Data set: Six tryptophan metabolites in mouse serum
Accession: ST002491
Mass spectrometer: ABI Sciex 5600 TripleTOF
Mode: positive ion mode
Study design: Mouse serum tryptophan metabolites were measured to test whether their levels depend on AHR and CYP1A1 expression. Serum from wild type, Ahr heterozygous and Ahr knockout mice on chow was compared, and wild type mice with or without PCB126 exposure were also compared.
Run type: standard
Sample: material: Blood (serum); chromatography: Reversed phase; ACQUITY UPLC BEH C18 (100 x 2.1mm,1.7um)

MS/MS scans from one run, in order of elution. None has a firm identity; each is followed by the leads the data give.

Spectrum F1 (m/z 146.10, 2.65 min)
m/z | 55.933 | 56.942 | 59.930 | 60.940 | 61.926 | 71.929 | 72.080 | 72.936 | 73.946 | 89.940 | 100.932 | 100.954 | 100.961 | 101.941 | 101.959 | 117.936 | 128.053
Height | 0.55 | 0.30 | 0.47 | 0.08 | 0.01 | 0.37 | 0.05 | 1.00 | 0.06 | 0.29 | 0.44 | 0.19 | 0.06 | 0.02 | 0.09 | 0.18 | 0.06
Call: Likely inorganic or metal-containing ion.

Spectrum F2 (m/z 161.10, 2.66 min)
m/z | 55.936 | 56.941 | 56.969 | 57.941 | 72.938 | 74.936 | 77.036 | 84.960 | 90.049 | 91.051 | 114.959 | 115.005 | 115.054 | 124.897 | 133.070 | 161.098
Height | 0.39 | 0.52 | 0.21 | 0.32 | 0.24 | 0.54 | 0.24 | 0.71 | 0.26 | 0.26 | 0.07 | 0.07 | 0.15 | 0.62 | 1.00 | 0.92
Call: Likely inorganic or metal-containing ion. A better scan would help confirm this.

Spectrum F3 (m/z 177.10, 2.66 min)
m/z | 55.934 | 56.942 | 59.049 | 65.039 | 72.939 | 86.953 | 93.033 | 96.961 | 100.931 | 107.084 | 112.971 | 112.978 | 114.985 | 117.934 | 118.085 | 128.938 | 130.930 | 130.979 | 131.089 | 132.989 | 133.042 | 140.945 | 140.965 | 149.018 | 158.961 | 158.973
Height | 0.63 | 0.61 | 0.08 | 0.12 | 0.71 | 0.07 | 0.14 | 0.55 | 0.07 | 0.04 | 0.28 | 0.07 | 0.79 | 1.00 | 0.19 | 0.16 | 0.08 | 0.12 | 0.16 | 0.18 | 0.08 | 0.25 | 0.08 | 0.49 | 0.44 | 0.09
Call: Likely inorganic or metal-containing ion.

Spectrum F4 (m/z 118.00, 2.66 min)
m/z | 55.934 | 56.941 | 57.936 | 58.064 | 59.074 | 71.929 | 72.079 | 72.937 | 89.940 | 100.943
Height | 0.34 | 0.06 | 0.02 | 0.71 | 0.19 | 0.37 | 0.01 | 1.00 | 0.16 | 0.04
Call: Likely inorganic or metal-containing ion.

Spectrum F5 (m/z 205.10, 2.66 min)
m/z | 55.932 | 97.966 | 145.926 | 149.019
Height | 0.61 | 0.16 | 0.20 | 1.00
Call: Likely inorganic or metal-containing ion. A better scan would help confirm this.

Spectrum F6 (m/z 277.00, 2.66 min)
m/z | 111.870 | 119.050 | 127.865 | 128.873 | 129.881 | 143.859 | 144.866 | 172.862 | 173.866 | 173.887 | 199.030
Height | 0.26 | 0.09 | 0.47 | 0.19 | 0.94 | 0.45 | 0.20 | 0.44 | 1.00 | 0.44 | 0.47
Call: Likely inorganic or metal-containing ion. A better scan would help confirm this.

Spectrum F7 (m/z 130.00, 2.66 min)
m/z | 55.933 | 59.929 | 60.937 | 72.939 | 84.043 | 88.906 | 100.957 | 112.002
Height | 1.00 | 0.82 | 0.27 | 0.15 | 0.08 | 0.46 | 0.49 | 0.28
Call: Likely inorganic or metal-containing ion.

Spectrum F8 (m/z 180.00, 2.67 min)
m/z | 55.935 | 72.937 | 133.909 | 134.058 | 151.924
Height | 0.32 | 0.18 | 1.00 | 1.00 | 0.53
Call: Likely inorganic or metal-containing ion. A better scan would help confirm this.

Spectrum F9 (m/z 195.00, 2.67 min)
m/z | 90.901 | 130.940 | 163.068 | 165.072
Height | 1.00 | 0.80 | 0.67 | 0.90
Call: Likely inorganic or metal-containing ion. A better scan would help confirm this.

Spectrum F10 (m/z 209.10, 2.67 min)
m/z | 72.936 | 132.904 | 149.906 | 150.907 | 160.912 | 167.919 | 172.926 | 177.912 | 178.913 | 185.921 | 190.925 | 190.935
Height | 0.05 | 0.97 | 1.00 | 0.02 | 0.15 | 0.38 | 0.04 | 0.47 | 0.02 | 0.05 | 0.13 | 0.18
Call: Likely inorganic or metal-containing ion.

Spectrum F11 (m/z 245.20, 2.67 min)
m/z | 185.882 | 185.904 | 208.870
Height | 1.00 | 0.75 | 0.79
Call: Likely inorganic or metal-containing ion. A better scan would help confirm this.

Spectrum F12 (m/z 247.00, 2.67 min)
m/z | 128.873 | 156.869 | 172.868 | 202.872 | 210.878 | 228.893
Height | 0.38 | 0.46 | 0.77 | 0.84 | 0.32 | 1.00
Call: Likely inorganic or metal-containing ion.

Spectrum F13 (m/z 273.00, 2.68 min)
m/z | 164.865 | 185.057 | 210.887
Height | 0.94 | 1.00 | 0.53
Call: Likely inorganic or metal-containing ion. A better scan would help confirm this.

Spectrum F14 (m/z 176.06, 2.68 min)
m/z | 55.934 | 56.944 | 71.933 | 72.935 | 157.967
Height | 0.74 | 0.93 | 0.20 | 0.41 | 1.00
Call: Likely inorganic or metal-containing ion. A better scan would help confirm this.

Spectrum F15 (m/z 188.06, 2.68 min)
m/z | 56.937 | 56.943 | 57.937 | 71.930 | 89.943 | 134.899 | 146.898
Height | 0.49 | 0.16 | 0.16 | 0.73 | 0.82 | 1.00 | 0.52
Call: Likely inorganic or metal-containing ion. A better scan would help confirm this.
